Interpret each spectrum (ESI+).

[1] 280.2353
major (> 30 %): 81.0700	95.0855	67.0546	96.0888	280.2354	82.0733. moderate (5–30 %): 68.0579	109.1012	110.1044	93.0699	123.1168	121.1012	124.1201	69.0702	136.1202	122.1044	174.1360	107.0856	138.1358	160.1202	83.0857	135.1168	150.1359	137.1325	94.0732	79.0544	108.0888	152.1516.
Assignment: Ion formula C18H31O2+; adduct and structure open. The selected precursor is its M+1 isotope peak. Estimated probability 0.98. tR 5.2 min.

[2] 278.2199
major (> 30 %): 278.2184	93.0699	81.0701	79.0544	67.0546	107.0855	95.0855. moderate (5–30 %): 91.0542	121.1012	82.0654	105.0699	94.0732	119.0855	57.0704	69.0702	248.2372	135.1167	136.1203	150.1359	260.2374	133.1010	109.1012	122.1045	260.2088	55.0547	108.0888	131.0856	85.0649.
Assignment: Ion formula C18H29O2+; adduct and structure open. The selected precursor is its M+1 isotope peak. Estimated probability 0.95. tR 5.3 min.

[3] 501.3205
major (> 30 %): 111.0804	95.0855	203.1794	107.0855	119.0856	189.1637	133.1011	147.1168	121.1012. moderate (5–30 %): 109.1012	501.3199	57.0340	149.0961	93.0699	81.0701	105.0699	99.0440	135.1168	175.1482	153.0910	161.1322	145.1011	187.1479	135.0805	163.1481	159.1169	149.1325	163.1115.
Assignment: Likely formula C30H44O6 ([M+H]+, ion C30H45O6+). This scan alone may not settle the call. Estimated probability 0.76. tR 5.6 min.
Possible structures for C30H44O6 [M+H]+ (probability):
C=C1C(C(C)CCC=C(C)C(=O)O)CCC2C3=C(CC12)C(C)(CC(=O)O)C(C(C)(C)C(=O)O)CC3C 0.06
3,19-Dihydroxy-6,23-dioxo-12-ursen-28-oic acid, CC1CCC2(C(=O)O)CCC3(C)C(=CCC4C5(C)CCC(O)C(C)(C=O)C5C(=O)CC43C)C2C1(C)O 0.05
C=C1C(C(C)CCC=C(C)C(=O)O)CCC2(C)C3=C(CC12)C(C)(CC(=O)O)C(C(C)(C)C(=O)O)CC3 0.03
none of these 0.86
Peaks:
57.0340 = C3H5O+
81.0701 = C6H9+
93.0699 = C7H9+
95.0855 = C7H11+
99.0440 = C5H7O2+
105.0699 = C8H9+
107.0855 = C8H11+
109.1012 = C8H13+
111.0804 = C7H11O+
119.0856 = C9H11+
135.0805 = C9H11O+
149.0961 = C10H13O+
149.1325 = C11H17+
153.0910 = C9H13O2+
159.1169 = C12H15+
161.1322 = C12H17+
163.1115 = C11H15O+
163.1481 = C12H19+
175.1482 = C13H19+
187.1479 = C14H19+
189.1637 = C14H21+
203.1794 = C15H23+
501.3199 = precursor

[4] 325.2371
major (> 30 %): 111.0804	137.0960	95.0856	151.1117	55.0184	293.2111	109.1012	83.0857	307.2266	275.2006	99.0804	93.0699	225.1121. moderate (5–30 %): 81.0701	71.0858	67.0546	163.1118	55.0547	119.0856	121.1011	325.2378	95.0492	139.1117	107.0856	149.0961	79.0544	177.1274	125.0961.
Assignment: A weak lead: FA 18:3;O2 methyl ester, C19H32O4, [M+H]+. Estimated probability 0.52. tR 5.5 min.
Peaks:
55.0184 = C3H3O+
55.0547 = C4H7+
67.0546 = C5H7+
71.0858 = C5H11+
79.0544 = C6H7+
81.0701 = C6H9+
83.0857 = C6H11+
93.0699 = C7H9+
95.0492 = C6H7O+
95.0856 = C7H11+
99.0804 = C6H11O+
107.0856 = C8H11+
109.1012 = C8H13+
111.0804 = C7H11O+
119.0856 = C9H11+
125.0961 = C8H13O+
137.0960 = C9H13O+
139.1117 = C9H15O+
149.0961 = C10H13O+
151.1117 = C10H15O+
163.1118 = C11H15O+
177.1274 = C12H17O+
225.1121 = C12H17O4+
275.2006 = C18H27O2+ (loss of CH6O2)
293.2111 = C18H29O3+ (loss of CH4O)
307.2266 = C19H31O3+ (loss of H2O)
325.2378 = precursor

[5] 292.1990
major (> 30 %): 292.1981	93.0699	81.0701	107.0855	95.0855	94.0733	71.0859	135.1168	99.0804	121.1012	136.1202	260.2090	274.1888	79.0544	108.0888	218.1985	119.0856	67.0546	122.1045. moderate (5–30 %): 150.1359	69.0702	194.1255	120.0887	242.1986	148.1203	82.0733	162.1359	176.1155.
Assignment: Ion formula C18H27O3+; adduct and structure open. The selected precursor is its M+1 isotope peak. Estimated probability 0.98. tR 5.2 min.

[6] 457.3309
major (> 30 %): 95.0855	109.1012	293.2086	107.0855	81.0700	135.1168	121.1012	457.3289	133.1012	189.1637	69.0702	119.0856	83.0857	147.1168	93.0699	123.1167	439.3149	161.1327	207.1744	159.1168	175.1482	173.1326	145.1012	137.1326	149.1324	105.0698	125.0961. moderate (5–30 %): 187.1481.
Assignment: Ion formula C29H45O4+; adduct and structure open. This scan alone may not settle the call. Estimated probability 0.98. tR 5.7 min.
Possible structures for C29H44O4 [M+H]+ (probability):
C=C(CCC(C)C1CCC2C3=C(C(=O)C(O)C21C)C1(C)CCC(O)C(C)C1CC3=O)C(C)C 0.05
CC(=O)C1CCC2(C)C(C(=O)C=C3C4C(C)C(C)CCC4(C)CCC32C)C1(C)CCC(=O)O 0.04
CC(C)=CCCC1=C2C(CC3(C)C2CC(O)C2C4(C)CCC(O)C(C)C4CCC23C)OC1=O 0.03
none of these 0.88
Peaks:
69.0702 = C5H9+
81.0700 = C6H9+
83.0857 = C6H11+
93.0699 = C7H9+
95.0855 = C7H11+
105.0698 = C8H9+
107.0855 = C8H11+
109.1012 = C8H13+
119.0856 = C9H11+
123.1167 = C9H15+
125.0961 = C8H13O+
137.1326 = C10H17+
149.1324 = C11H17+
159.1168 = C12H15+
161.1327 = C12H17+
173.1326 = C13H17+
175.1482 = C13H19+
187.1481 = C14H19+
189.1637 = C14H21+
207.1744 = C14H23O+
457.3289 = precursor

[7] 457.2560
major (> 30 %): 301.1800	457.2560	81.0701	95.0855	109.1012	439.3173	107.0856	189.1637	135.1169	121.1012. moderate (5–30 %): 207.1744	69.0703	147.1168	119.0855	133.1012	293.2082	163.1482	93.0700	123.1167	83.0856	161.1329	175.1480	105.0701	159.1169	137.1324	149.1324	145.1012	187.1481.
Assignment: Likely formula C25H38O6 ([M+Na]+, ion C25H38NaO6+). This scan alone may not settle the call. Estimated probability 0.84. tR 5.8 min.
Peaks:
69.0703 = C5H9+
81.0701 = C6H9+
83.0856 = C6H11+
93.0700 = C7H9+
95.0855 = C7H11+
105.0701 = C8H9+
107.0856 = C8H11+
109.1012 = C8H13+
119.0855 = C9H11+
123.1167 = C9H15+
137.1324 = C10H17+
149.1324 = C11H17+
159.1169 = C12H15+
161.1329 = C12H17+
163.1482 = C12H19+
175.1480 = C13H19+
187.1481 = C14H19+
189.1637 = C14H21+
207.1744 = C14H23O+
293.2082 = C16H30NaO3+
301.1800 = C19H25O3+
457.2560 = precursor

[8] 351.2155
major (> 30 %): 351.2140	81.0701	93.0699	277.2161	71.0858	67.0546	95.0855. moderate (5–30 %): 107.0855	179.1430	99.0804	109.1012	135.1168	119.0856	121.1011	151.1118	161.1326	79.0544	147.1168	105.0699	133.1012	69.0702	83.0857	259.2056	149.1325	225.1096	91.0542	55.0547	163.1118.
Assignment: Losses from the precursor: C2H2O3 to 277.2161. By mass alone: 163.1118 C11H15O+, 161.1326 C12H17+, 151.1118 C10H15O+, 149.1325 C11H17+, 119.0856 C9H11+, 109.1012 C8H13+, 107.0855 C8H11+, 105.0699 C8H9+, 99.0804 C6H11O+, 95.0855 C7H11+, 93.0699 C7H9+, 91.0542 C7H7+, 83.0857 C6H11+, 81.0701 C6H9+, 79.0544 C6H7+, 71.0858 C5H11+, 69.0702 C5H9+, 67.0546 C5H7+, 55.0547 C4H7+. Commonly read as 91.0542 (benzyl or tropylium), though other structures fit. No confident formula. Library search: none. tR 5.3 min.

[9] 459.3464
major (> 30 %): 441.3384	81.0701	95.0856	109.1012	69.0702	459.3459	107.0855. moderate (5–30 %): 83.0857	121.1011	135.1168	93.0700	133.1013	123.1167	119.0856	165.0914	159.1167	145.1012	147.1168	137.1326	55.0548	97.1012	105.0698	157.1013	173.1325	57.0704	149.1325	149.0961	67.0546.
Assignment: Ion formula C29H47O4+; adduct and structure open. Estimated probability 0.99. tR 5.7 min.
Peaks:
55.0548 = C4H7+
57.0704 = C4H9+
67.0546 = C5H7+
69.0702 = C5H9+
81.0701 = C6H9+
83.0857 = C6H11+
93.0700 = C7H9+
95.0856 = C7H11+
97.1012 = C7H13+
105.0698 = C8H9+
107.0855 = C8H11+
109.1012 = C8H13+
119.0856 = C9H11+
123.1167 = C9H15+
137.1326 = C10H17+
149.0961 = C10H13O+
149.1325 = C11H17+
157.1013 = C12H13+
159.1167 = C12H15+
165.0914 = C10H13O2+
173.1325 = C13H17+
459.3459 = precursor

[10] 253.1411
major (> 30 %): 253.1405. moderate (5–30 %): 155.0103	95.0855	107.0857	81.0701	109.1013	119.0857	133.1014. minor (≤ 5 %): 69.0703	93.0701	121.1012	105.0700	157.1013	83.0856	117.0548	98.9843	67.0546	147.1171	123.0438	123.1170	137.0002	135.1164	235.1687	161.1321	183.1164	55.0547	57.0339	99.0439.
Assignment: Ion formula probably C12H22NaO4+. This scan alone may not settle the call. Estimated probability 0.69. tR 5.7 min.
Possible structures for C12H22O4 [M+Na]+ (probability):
Dodecanedioic acid, O=C(O)CCCCCCCCCCC(=O)O 0.21
none of these 0.79
Peaks:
55.0547 = C4H7+
57.0339 = C3H5O+
67.0546 = C5H7+
69.0703 = C5H9+
81.0701 = C6H9+
83.0856 = C6H11+
93.0701 = C7H9+
95.0855 = C7H11+
99.0439 = C5H7O2+
105.0700 = C8H9+
107.0857 = C8H11+
109.1013 = C8H13+
117.0548 = C5H9O3+
119.0857 = C9H11+
123.0438 = C7H7O2+
123.1170 = C9H15+
157.1013 = C12H13+ (loss of H9NaO4)
161.1321 = C12H17+ (loss of H5NaO4)
253.1405 = precursor

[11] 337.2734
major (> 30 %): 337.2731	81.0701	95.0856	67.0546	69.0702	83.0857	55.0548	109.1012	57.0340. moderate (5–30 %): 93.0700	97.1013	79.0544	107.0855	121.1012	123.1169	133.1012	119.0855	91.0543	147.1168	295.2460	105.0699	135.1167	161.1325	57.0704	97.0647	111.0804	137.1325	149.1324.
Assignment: Likely the lipid MG 18:2 (C21H38O4, [M+H-H2O]+). Estimated probability 0.70. tR 5.6 min.
Peaks:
55.0548 = C4H7+
57.0340 = C3H5O+
57.0704 = C4H9+
67.0546 = C5H7+
69.0702 = C5H9+
79.0544 = C6H7+
81.0701 = C6H9+
83.0857 = C6H11+
91.0543 = C7H7+
93.0700 = C7H9+
95.0856 = C7H11+
97.0647 = C6H9O+
97.1013 = C7H13+
105.0699 = C8H9+
107.0855 = C8H11+
109.1012 = C8H13+
111.0804 = C7H11O+
119.0855 = C9H11+
123.1169 = C9H15+
137.1325 = C10H17+
149.1324 = C11H17+
161.1325 = C12H17+
337.2731 = precursor

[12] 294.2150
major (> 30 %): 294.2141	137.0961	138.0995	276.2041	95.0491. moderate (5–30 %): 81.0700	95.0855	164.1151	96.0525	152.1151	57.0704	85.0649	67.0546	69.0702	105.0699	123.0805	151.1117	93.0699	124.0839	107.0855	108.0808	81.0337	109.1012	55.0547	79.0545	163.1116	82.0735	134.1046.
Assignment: Ion formula C18H29O3+; adduct and structure open. The selected precursor is its M+1 isotope peak. Estimated probability 0.98. tR 5.4 min.

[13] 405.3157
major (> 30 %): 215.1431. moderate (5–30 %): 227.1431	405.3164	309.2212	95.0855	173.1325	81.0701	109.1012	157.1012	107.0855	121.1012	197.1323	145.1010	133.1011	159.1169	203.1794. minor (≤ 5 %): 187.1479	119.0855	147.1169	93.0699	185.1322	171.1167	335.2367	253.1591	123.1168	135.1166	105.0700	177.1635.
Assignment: Ion formula probably C29H41O+. Estimated probability 0.53. tR 5.5 min.
Peaks:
81.0701 = C6H9+
93.0699 = C7H9+
95.0855 = C7H11+
107.0855 = C8H11+
109.1012 = C8H13+
119.0855 = C9H11+
157.1012 = C12H13+
159.1169 = C12H15+
171.1167 = C13H15+
173.1325 = C13H17+
185.1322 = C14H17+
187.1479 = C14H19+
197.1323 = C15H17+
203.1794 = C15H23+
215.1431 = C15H19O+
227.1431 = C16H19O+
309.2212 = C22H29O+ (loss of C7H12)
405.3164 = precursor

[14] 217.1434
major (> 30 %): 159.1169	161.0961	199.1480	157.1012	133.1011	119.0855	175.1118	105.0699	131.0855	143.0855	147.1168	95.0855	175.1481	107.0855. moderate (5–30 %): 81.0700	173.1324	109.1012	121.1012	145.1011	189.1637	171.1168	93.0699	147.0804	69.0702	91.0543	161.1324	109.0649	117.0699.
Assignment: Likely formula C11H20O4 ([M+H]+, ion C11H21O4+). tR 5.2 min.

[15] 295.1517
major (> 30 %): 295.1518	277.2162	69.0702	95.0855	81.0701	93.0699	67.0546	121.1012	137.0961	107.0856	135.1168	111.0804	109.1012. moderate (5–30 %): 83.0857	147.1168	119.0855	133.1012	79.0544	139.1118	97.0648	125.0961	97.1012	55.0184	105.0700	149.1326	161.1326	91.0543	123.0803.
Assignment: Ion formula probably C14H24NaO5+. Estimated probability 0.52. tR 5.1 min.
Peaks:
55.0184 = C3H3O+
67.0546 = C5H7+
69.0702 = C5H9+
79.0544 = C6H7+
81.0701 = C6H9+
83.0857 = C6H11+
91.0543 = C7H7+
93.0699 = C7H9+
95.0855 = C7H11+
97.0648 = C6H9O+
97.1012 = C7H13+
105.0700 = C8H9+
107.0856 = C8H11+
109.1012 = C8H13+
111.0804 = C7H11O+
119.0855 = C9H11+
123.0803 = C8H11O+
125.0961 = C8H13O+
137.0961 = C9H13O+
139.1118 = C9H15O+
149.1326 = C11H17+
161.1326 = C12H17+
295.1518 = precursor

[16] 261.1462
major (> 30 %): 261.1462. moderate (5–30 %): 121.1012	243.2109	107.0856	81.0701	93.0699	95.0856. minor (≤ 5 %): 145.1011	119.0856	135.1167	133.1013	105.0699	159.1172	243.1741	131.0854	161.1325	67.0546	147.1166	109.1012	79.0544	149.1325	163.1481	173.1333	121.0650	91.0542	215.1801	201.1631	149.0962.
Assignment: Ion formula probably C14H22NaO3+. Estimated probability 0.54. tR 5.6 min.
Peaks:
67.0546 = C5H7+
79.0544 = C6H7+
81.0701 = C6H9+
91.0542 = C7H7+
93.0699 = C7H9+
95.0856 = C7H11+
105.0699 = C8H9+
107.0856 = C8H11+
109.1012 = C8H13+
119.0856 = C9H11+
121.0650 = C8H9O+
149.0962 = C10H13O+
149.1325 = C11H17+
159.1172 = C12H15+
161.1325 = C12H17+
163.1481 = C12H19+ (loss of C2H3NaO3)
173.1333 = C13H17+ (loss of CH5NaO3)
261.1462 = precursor

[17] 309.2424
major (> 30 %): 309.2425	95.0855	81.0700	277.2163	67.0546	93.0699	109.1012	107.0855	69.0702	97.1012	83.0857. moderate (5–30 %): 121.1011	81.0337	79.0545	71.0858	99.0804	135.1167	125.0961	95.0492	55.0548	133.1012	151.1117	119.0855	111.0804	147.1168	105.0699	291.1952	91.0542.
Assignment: A weak lead: FA 18:3;O methyl ester, C19H32O3, [M+H]+. Estimated probability 0.63. tR 5.4 min.
Peaks:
55.0548 = C4H7+
67.0546 = C5H7+
69.0702 = C5H9+
71.0858 = C5H11+
79.0545 = C6H7+
81.0337 = C5H5O+
81.0700 = C6H9+
83.0857 = C6H11+
91.0542 = C7H7+
93.0699 = C7H9+
95.0492 = C6H7O+
95.0855 = C7H11+
97.1012 = C7H13+
99.0804 = C6H11O+
105.0699 = C8H9+
107.0855 = C8H11+
109.1012 = C8H13+
111.0804 = C7H11O+
119.0855 = C9H11+
125.0961 = C8H13O+
151.1117 = C10H15O+
277.2163 = C18H29O2+ (loss of CH4O)
309.2425 = precursor

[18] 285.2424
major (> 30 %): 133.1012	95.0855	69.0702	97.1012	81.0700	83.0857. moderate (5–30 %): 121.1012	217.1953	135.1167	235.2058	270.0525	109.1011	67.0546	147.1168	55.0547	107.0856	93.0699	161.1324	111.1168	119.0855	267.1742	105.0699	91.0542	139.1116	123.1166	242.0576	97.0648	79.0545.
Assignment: Ion formula C17H33O3+; adduct and structure open. Estimated probability 1.00. tR 5.4 min.
Peaks:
55.0547 = C4H7+
67.0546 = C5H7+
69.0702 = C5H9+
79.0545 = C6H7+
81.0700 = C6H9+
83.0857 = C6H11+
91.0542 = C7H7+
93.0699 = C7H9+
95.0855 = C7H11+
97.0648 = C6H9O+
97.1012 = C7H13+
105.0699 = C8H9+
107.0856 = C8H11+
109.1011 = C8H13+
111.1168 = C8H15+
119.0855 = C9H11+
123.1166 = C9H15+
139.1116 = C9H15O+
217.1953 = C16H25+ (loss of CH8O3)
235.2058 = C16H27O+ (loss of CH6O2)

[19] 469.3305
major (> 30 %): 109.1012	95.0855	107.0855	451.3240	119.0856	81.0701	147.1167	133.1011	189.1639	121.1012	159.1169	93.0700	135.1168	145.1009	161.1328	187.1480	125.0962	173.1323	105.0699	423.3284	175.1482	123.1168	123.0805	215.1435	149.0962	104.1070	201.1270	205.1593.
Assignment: Likely formula C30H44O4 ([M+H]+, ion C30H45O4+). Estimated probability 0.81. tR 5.2 min.
Possible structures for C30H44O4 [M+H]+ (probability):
CC1(C(=O)O)CCC2(C)CCC3(C)C(=C2C1)CC(=O)C1C2(C)CCC(=O)C(C)(C)C2CCC13C 0.07
CC1(C)CCC23CCC4(C)C(CCC5C6(C)CC(=O)C(=O)C(C)(C)C6CCC54C)C2C1OC3=O 0.03
none of these 0.90
Peaks:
81.0701 = C6H9+
93.0700 = C7H9+
95.0855 = C7H11+
105.0699 = C8H9+
107.0855 = C8H11+
109.1012 = C8H13+
119.0856 = C9H11+
123.0805 = C8H11O+
123.1168 = C9H15+
125.0962 = C8H13O+
149.0962 = C10H13O+
159.1169 = C12H15+
161.1328 = C12H17+
173.1323 = C13H17+
175.1482 = C13H19+
187.1480 = C14H19+
189.1639 = C14H21+
201.1270 = C14H17O+
205.1593 = C14H21O+
215.1435 = C15H19O+

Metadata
Source given for the study: environmental samples
Mass spectrometer: Q Exactive
Method: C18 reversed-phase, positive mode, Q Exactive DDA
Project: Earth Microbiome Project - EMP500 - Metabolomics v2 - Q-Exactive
